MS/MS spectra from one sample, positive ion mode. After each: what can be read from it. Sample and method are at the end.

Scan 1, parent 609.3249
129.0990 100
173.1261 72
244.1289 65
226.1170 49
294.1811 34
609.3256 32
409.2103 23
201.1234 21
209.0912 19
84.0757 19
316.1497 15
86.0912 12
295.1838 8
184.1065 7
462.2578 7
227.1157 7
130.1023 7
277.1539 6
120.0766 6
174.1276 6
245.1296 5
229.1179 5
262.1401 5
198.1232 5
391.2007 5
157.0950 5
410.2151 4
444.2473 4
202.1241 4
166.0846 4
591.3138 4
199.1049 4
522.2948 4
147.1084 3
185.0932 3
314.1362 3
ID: Ion C28H45N6O9+, likely [M+H]+ of C28H44N6O9; structure open. Retention 3.3 min.
Structure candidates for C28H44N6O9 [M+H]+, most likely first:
CC(C)CC(NC(=O)C(N)CO)C(=O)NC(CC(=O)O)C(=O)NC(CCCCN)C(=O)NC(Cc1ccccc1)C(=O)O (in silico) 0.07
CCC(C)C(NC(=O)C(N)CO)C(=O)NC(CC(=O)O)C(=O)NC(CCCCN)C(=O)NC(Cc1ccccc1)C(=O)O (in silico) 0.06
not listed 0.87
Assigned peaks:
609.3256: C28H45N6O9+ (precursor)
462.2578: C24H36N3O6+
444.2473: C24H34N3O5+
316.1497: C13H22N3O6+
294.1811: C15H24N3O3+
277.1539: C15H21N2O3+
244.1289: C10H18N3O4+
229.1179: C10H17N2O4+
209.0912: C10H13N2O3+
201.1234: C9H17N2O3+
198.1232: C9H16N3O2+

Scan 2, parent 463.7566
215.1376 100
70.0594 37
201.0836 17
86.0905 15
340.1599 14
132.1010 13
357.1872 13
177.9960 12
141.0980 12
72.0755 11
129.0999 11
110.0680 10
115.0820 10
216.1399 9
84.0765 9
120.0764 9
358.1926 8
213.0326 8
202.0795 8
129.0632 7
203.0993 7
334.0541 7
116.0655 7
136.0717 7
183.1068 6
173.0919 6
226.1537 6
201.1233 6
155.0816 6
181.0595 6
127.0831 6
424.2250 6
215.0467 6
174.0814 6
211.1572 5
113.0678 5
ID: Small ions: 173.0919 C7H13N2O3+, 155.0816 C7H11N2O2+. Retention 3.1 min.

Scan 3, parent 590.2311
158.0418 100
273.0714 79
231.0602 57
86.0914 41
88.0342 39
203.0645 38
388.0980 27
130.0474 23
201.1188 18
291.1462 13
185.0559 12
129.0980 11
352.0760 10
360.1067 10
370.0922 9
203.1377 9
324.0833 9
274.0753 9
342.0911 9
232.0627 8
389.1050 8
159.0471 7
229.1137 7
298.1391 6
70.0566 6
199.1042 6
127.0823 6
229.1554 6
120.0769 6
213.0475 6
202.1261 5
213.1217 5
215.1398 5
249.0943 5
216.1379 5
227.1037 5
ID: Ion C23H36N5O13+, likely [M+H]+ of C23H35N5O13; structure open. A better scan would help confirm this. Retention 3.2 min.
Structure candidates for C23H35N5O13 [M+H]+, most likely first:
CCC(C)C(NC(=O)C(CC(=O)O)NC(=O)C(CC(=O)O)NC(=O)C(CC(=O)O)NC(C)=O)C(=O)NC(C)C(=O)O (in silico) 0.17
not listed 0.83
Assigned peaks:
388.0980: C14H18N3O10+
352.0760: C14H14N3O8+
342.0911: C13H16N3O8+
298.1391: C13H20N3O5+
273.0714: C10H13N2O7+
231.0602: C8H11N2O6+
229.1137: C5H17N4O6+
216.1379: C14H18NO+
203.1377: C9H19N2O3+
203.0645: C5H9N5O4+•
185.0559: C7H9N2O4+

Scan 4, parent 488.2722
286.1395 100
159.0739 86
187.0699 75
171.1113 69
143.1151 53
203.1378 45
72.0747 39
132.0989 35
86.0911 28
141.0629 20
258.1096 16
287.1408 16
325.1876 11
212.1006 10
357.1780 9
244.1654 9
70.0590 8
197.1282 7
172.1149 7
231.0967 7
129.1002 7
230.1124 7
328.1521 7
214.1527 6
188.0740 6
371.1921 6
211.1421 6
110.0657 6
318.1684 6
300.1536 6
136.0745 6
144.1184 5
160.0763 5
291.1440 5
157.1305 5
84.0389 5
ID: Ion formula probably C21H38N5O8+. Retention 3.3 min.
Assigned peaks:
371.1921: C16H27N4O6+
328.1521: C19H22NO4+
318.1684: C18H24NO4+
300.1536: C13H22N3O5+
291.1440: C13H23O7+
286.1395: C12H20N3O5+
244.1654: C11H22N3O3+
231.0967: C9H15N2O5+
230.1124: C9H16N3O4+
203.1378: C9H19N2O3+
197.1282: C10H17N2O2+
187.0699: C7H11N2O4+
136.0745: C8H10NO+

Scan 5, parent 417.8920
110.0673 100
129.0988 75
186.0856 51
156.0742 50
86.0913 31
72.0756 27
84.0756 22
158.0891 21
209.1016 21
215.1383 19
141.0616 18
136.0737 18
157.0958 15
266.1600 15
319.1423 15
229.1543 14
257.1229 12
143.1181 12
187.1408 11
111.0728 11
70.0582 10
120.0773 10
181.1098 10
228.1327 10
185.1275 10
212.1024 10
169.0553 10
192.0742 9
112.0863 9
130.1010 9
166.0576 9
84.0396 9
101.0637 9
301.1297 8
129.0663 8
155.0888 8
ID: Small ions: 143.1181 C7H15N2O+, 112.0863 C5H10N3+. Retention 3.1 min.

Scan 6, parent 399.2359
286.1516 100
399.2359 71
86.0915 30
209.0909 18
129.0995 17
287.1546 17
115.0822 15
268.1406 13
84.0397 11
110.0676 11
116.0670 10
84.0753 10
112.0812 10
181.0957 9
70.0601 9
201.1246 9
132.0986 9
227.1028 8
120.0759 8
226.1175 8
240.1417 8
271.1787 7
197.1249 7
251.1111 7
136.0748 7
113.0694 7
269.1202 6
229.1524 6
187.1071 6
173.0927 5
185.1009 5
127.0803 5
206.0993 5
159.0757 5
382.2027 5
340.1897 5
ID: Ion C17H31N6O5+, likely [M+H]+ of C17H30N6O5; structure open. A better scan would help confirm this. Retention 3.0 min.
Assigned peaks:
399.2359: C17H31N6O5+ (precursor)
286.1516: C13H22N2O5+•
268.1406: C11H18N5O3+
227.1028: C10H15N2O4+
226.1175: C10H16N3O3+
209.0909: C10H13N2O3+
197.1249: C5H17N4O4+
187.1071: C8H15N2O3+
159.0757: C6H11N2O3+
136.0748: C8H10NO+

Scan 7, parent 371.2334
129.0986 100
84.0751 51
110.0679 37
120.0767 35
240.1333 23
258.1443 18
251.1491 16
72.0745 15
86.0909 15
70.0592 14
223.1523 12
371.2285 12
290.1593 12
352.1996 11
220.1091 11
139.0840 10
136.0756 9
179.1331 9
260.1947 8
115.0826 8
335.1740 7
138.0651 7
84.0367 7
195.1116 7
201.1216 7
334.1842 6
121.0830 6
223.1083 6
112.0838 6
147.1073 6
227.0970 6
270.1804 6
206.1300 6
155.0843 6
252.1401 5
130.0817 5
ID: Small ions: 138.0651 C6H8N3O+, 136.0756 C8H10NO+. Retention 3.0 min.

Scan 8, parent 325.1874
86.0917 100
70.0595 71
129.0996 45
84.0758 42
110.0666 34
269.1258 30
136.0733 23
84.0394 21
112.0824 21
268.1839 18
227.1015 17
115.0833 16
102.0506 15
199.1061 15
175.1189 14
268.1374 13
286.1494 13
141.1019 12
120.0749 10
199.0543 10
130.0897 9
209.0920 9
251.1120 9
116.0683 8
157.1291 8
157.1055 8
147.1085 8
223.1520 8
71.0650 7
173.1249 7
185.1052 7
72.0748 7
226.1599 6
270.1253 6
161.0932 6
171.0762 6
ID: Small ions: 171.0762 C7H11N2O3+, 141.1019 C7H13N2O+. Retention 3.0 min.

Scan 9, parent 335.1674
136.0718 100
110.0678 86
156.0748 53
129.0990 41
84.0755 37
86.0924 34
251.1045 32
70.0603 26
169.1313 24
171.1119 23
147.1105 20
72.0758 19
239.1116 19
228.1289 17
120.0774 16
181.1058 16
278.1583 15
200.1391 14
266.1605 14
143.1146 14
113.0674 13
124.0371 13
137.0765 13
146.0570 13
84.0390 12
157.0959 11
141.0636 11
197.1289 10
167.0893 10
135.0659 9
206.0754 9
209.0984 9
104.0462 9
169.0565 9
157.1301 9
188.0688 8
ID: Small ions: 135.0659 C6H7N4+. Retention 3.3 min.

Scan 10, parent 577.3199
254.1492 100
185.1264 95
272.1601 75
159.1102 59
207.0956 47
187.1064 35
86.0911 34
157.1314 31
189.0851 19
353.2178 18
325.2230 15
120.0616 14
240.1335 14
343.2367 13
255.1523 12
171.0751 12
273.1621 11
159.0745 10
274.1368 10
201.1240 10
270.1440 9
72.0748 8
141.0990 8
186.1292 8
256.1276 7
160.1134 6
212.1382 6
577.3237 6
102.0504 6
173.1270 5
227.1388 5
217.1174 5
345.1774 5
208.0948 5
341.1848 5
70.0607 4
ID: Ion C24H45N6O10+, likely [M+H]+ of C24H44N6O10; structure open. Retention 3.0 min.
Assigned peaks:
577.3237: C24H45N6O10+ (precursor)
353.2178: C17H29N4O4+
343.2367: C21H31N2O2+
325.2230: C16H29N4O3+
272.1601: C12H22N3O4+
270.1440: C12H20N3O4+
256.1276: C11H18N3O4+
254.1492: C12H20N3O3+
240.1335: C11H18N3O3+
227.1388: C11H19N2O3+
217.1174: C9H17N2O4+
212.1382: C10H18N3O2+
187.1064: C8H15N2O3+
173.1270: C8H17N2O2+
171.0751: C7H11N2O3+

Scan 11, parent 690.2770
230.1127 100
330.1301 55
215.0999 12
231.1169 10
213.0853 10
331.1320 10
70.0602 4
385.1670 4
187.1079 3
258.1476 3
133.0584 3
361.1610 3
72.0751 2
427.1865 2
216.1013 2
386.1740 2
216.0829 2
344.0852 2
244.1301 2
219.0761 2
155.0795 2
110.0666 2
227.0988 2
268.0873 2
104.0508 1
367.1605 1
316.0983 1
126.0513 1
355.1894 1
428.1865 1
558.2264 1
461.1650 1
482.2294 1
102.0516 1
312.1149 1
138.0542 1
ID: Ion C27H44N7O12S+, likely [M+H]+ of C27H43N7O12S; structure open. Likely class: Carboxylic acids and derivatives. Retention 3.0 min.
Structure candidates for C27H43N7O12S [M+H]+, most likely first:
CSCCC(NC(=O)C(CC(=O)O)NC(=O)C(NC(=O)C(N)CC(=O)O)C(C)C)C(=O)N1CCCC1C(=O)NC(CC(N)=O)C(=O)O (in silico) 0.11
not listed 0.89
Assigned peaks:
230.1127: C9H16N3O4+
215.0999: C7H13N5O3+•

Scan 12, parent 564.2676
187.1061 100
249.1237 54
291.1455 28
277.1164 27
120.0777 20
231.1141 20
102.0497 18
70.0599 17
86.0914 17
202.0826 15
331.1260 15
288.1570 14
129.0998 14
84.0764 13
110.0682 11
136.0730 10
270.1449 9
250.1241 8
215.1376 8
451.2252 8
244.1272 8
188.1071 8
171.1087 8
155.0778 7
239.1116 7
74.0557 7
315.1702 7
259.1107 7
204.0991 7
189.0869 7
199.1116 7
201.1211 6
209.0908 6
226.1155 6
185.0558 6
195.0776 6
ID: Ion C26H38N5O9+, likely [M+H]+ of C26H37N5O9; structure open. Likely class: Polypeptides. A better scan would help confirm this. Retention 3.2 min.
Structure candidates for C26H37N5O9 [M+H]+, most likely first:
CC(NC(=O)C1CCCN1C(=O)C(NC(=O)C(Cc1ccccc1)NC(=O)C(N)CCC(=O)O)C(C)O)C(=O)O (in silico) 0.18
not listed 0.82
Assigned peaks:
315.1702: C18H23N2O3+
270.1449: C12H20N3O4+
259.1107: C19H15O+
249.1237: C13H17N2O3+
239.1116: C9H19O7+
215.1376: C10H19N2O3+
209.0908: C10H13N2O3+
199.1116: C14H15O+
189.0869: C7H13N2O4+
185.0558: C7H9N2O4+

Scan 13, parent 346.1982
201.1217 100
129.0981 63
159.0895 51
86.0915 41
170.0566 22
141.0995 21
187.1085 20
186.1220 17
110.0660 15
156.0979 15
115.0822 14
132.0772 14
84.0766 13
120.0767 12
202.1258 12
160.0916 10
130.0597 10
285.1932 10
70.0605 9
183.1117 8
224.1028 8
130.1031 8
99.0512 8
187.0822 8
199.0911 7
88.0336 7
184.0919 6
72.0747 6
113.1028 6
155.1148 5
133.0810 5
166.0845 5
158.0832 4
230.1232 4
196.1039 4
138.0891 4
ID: The ion is C15H28N3O6+. Retention 3.3 min.

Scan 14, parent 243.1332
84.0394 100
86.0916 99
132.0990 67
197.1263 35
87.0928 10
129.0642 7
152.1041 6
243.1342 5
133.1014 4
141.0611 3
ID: Ion formula probably C11H19N2O4+. A better scan would help confirm this. Much of the strong signal is not assigned to this ion. Retention 3.3 min.

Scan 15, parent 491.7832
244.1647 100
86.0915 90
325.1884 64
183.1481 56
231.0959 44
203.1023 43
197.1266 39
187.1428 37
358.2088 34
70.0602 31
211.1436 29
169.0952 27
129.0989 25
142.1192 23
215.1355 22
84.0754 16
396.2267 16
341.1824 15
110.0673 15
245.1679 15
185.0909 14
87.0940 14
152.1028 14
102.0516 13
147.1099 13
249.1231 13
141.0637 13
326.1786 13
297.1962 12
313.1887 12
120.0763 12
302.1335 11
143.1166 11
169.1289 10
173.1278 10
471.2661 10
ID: Small ions: 173.1278 C8H17N2O2+. Retention 3.3 min.

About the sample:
Organism or sample type: Homo sapiens
Mass spectrometer: maXis
Preparation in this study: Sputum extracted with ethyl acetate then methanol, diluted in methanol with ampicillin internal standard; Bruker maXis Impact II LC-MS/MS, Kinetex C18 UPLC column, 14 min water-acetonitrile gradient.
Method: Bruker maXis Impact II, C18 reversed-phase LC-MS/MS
Material: sputum
Clinical group: cystic fibrosis
Extract: ethyl acetate and methanol
Project: Longitudinal CF Sputum Samples
Keywords: Cystic Fibrosis
